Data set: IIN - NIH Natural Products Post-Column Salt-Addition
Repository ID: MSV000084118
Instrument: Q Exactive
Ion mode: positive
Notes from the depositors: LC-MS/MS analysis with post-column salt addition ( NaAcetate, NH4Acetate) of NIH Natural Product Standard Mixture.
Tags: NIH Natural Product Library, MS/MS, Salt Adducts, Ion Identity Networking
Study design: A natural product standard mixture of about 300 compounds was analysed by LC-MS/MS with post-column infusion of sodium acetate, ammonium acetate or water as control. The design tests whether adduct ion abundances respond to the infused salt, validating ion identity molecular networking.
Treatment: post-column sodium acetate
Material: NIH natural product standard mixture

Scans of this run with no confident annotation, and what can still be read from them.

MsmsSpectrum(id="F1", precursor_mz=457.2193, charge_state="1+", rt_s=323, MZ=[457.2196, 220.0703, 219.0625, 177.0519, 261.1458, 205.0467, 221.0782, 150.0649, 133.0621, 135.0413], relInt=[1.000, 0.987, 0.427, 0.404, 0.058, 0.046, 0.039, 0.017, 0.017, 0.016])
[M+Na]+ of C24H34O7; a weak lead is Verrucosidinol, COc1c(C)c(C(C)(O)C(O)C(C)=CC(C)=CC2(C)OC(C)C3(C)OC23)oc(=O)c1C or something close to it. Confidence 0.55.
Chance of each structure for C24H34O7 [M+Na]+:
  Penicyrone B, COc1c(C)c(C(C)(O)C=C(C)C(O)C(C)=CC2(C)OC(C)C3(C)OC23)oc(=O)c1C (23%)
  Verrucosidinol, COc1c(C)c(C(C)(O)C(O)C(C)=CC(C)=CC2(C)OC(C)C3(C)OC23)oc(=O)c1C (12%)
  Methyl norpenicyrone, COc1cc(=O)oc(C(C)(O)C=C(C)C(OC)C(C)=CC2(C)OC(C)C3(C)OC23)c1C (5%)
  something else (60%)
Peak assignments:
  177.0519: C8H10NaO3+
  205.0467: C9H10NaO4+
  219.0625: C10H12NaO4+
  220.0703: C10H13NaO4+•
  261.1458: C14H22NaO3+
  457.2196: C24H34NaO7+ (precursor)

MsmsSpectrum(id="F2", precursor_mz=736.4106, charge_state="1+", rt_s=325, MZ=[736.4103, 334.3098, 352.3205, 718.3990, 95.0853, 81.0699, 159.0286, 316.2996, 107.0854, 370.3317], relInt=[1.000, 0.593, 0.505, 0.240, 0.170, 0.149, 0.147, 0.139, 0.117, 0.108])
C35H62NO15+; most likely C35H61NO15 as [M+H]+. No structure assigned. Likely class: Carboxylic acids and derivatives. Confidence 0.80.
Peak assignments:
  81.0699: C6H9+
  95.0853: C7H11+
  107.0854: C8H11+
  159.0286: C6H7O5+
  316.2996: C22H38N+
  334.3098: C22H40NO+
  352.3205: C22H42NO2+
  370.3317: C22H44NO3+
  718.3990: C35H60NO14+ (H2O lost)
  736.4103: C35H62NO15+ (precursor)

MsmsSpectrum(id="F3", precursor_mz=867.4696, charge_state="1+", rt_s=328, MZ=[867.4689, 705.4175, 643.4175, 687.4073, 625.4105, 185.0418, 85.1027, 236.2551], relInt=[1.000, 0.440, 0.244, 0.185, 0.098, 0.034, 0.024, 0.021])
Likely Cyclopassifloside III, CC(CCC(O)(COC1OC(CO)C(O)C(O)C1O)C(C)C)C1CCC2(C)C3CCC4C(C)(C(=O)OC5OC(CO)C(O)C(O)C5O)C(O)CC(O)C45CC35CCC12C or a close isomer (C43H72O16, [M+Na]+). Confidence 0.77.
Chance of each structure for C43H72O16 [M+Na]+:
  Cyclopassifloside III, CC(CCC(O)(COC1OC(CO)C(O)C(O)C1O)C(C)C)C1CCC2(C)C3CCC4C(C)(C(=O)OC5OC(CO)C(O)C(O)C5O)C(O)CC(O)C45CC35CCC12C (20%)
  something else (80%)
Peak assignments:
  185.0418: C6H10NaO5+
  687.4073: C37H60NaO10+
  705.4175: C37H62NaO11+
  867.4689: C43H72NaO16+ (precursor)

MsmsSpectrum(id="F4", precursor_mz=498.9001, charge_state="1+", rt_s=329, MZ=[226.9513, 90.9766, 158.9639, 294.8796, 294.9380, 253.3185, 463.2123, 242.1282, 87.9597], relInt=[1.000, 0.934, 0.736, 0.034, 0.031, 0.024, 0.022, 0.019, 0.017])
Likely salt cluster ion: C7H3O10F6Na6+. Confidence 0.96.

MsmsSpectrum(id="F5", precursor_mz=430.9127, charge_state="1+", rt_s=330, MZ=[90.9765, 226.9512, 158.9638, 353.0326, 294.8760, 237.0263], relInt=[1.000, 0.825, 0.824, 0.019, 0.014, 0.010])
Likely salt cluster ion: C6H6O12Na7+. Confidence 0.84.

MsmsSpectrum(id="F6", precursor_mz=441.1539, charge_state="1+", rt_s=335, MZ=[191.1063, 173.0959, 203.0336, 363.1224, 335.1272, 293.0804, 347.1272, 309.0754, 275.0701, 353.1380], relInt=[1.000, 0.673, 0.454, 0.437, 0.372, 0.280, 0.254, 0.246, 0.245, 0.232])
Likely calcium adduct ion: CaC16H30N2O8Na+. Confidence 0.59.

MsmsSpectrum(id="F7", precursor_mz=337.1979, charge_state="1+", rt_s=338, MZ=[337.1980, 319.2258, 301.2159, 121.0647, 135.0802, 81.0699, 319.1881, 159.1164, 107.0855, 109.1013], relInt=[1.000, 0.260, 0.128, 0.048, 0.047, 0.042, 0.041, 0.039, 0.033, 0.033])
Neutral losses: H2O to 319.1881.

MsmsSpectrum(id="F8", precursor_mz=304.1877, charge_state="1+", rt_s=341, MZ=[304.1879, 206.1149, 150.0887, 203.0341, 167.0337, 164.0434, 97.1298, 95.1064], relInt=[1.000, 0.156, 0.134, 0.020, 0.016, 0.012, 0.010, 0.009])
Best ion formula, uncertain: C16H27NNaO3+. Confidence 0.72.
Peak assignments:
  150.0887: C7H13NNaO+
  206.1149: C10H17NNaO2+ (C6H10O lost)
  304.1879: C16H27NNaO3+ (precursor)

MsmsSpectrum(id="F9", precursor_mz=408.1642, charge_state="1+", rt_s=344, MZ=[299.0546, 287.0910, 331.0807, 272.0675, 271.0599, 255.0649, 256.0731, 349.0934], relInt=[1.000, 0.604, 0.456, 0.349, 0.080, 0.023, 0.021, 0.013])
C20H26NO8+; most likely C20H22O8 as [M+NH4]+. No structure assigned. Likely class: Benzene and substituted derivatives. Confidence 0.98.
Chance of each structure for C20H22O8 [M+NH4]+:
  CCCOC(=O)c1c(O)cc(C)cc1Oc1c(OC)cc(O)cc1C(=O)OC (in silico) (20%)
  something else (80%)
Peak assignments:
  272.0675: C15H12O5+•
  287.0910: C16H15O5+
  331.0807: C17H15O7+ (C3H11NO lost)

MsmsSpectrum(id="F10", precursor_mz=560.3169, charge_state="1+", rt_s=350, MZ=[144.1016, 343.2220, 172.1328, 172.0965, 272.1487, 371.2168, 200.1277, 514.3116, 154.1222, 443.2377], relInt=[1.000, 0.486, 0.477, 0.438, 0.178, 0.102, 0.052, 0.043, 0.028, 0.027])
[M+H]+ of C26H45N3O10; a weak lead is CC(OC(=O)C(NC(=O)C(OC(=O)C(NC(=O)C(C)OC(=O)C(N)C(C)C)C(C)C)C(C)C)C(C)C)C(=O)O or something close to it. Likely class: Peptidomimetics. Confidence 0.51.
Chance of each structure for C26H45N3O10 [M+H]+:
  CC(O)C(=O)NC(C(=O)OC(C(=O)NC(C(=O)OC(C)C(=O)NC(C(=O)O)C(C)C)C(C)C)C(C)C)C(C)C (18%)
  CC(OC(=O)C(NC(=O)C(OC(=O)C(NC(=O)C(C)OC(=O)C(N)C(C)C)C(C)C)C(C)C)C(C)C)C(=O)O (5%)
  something else (77%)
Peak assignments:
  144.1016: C7H14NO2+
  172.0965: C8H14NO3+
  172.1328: C9H18NO2+
  200.1277: C10H18NO3+
  272.1487: C13H22NO5+
  343.2220: C17H31N2O5+
  371.2168: C18H31N2O6+
  514.3116: C25H44N3O8+ (CH2O2 lost)

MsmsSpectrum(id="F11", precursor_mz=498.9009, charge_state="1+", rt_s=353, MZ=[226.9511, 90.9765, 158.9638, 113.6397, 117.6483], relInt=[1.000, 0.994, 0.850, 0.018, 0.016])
Likely salt cluster ion: C7H3O10F6Na6+. Confidence 0.96.

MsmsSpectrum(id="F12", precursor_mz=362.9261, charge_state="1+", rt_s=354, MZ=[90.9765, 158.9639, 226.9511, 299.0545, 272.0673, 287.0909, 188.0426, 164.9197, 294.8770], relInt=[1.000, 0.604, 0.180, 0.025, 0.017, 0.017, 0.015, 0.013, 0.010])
Likely salt cluster ion: C5H5O10Na6+. Confidence 0.94.

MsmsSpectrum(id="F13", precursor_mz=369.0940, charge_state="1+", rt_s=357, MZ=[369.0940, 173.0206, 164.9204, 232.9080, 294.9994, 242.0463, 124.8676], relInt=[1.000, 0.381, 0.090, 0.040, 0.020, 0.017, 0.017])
Best ion formula, uncertain: C18H18NaO7+. This scan alone may not settle the call. Confidence 0.79.
Peak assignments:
  173.0206: C8H6NaO3+
  369.0940: C18H18NaO7+ (precursor)

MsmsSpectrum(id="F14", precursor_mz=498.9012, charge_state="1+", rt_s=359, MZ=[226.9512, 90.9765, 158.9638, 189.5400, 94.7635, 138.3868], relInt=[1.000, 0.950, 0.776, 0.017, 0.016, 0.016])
Likely salt cluster ion: C7H3O10F6Na6+. Confidence 0.96.

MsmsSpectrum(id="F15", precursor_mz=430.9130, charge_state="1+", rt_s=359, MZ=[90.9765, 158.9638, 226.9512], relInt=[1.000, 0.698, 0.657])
Likely salt cluster ion: C6H6O12Na7+. Confidence 0.84.
